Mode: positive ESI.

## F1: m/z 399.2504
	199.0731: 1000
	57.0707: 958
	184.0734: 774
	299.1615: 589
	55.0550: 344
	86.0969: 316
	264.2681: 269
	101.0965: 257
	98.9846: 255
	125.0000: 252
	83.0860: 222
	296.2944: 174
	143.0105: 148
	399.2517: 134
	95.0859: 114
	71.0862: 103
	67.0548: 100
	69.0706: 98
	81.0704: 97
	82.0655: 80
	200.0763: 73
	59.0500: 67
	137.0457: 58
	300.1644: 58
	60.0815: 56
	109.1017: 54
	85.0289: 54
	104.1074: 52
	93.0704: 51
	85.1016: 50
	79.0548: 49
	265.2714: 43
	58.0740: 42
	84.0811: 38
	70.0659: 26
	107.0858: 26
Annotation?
Low-mass fragments fit 109.1017 C8H13+, 104.1074 C5H14NO+, 101.0965 C6H13O+, 95.0859 C7H11+, 93.0704 C7H9+, 86.0969 C5H12N+, 85.0289 C4H5O2+, 83.0860 C6H11+, 82.0655 C5H8N+, 81.0704 C6H9+, 71.0862 C5H11+, 69.0706 C5H9+, 67.0548 C5H7+, 60.0815 C3H10N+, 59.0500 C3H7O+, 57.0707 C4H9+, 55.0550 C4H7+. RT 178 s.

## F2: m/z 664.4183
	184.0734: 1000 (C5H15NO4P+)
	86.0969: 358 (C5H12N+)
	125.0000: 235 (C2H6O4P+)
	60.0815: 70 (C3H10N+)
	98.9846: 63 (H4O4P+)
	337.2732: 49 (C21H37O3+)
	185.0769: 48
	664.4179: 41 (C33H63NO10P+ (precursor))
	104.1073: 36
	71.0736: 35
	67.0549: 26
	81.0705: 25
	95.0860: 22
	155.0105: 21
	57.0707: 21
	87.1002: 18
	341.3046: 18
	81.0341: 15
	69.0706: 14
	338.2773: 14
	71.0862: 14
	79.0548: 12
	93.0704: 12
	55.0550: 11
Best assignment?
Tentative composition C33H63NO10P+. RT 178 s.

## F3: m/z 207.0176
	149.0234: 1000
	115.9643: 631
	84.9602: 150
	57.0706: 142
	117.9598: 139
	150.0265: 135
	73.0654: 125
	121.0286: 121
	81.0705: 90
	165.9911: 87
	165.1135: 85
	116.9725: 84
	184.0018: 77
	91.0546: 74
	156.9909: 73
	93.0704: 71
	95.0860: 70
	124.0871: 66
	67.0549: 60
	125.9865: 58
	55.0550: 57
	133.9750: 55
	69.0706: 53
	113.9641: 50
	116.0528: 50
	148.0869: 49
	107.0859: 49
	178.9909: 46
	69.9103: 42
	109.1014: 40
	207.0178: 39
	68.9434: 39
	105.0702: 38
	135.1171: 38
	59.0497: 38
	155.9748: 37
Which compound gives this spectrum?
Reads as inorganic or metal-containing ion. This scan alone may not settle the call. RT 179 s.

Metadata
Acquired on: Q Exactive
Method: C8 column, positive mode, Q Exactive
Run type: blank
Dataset: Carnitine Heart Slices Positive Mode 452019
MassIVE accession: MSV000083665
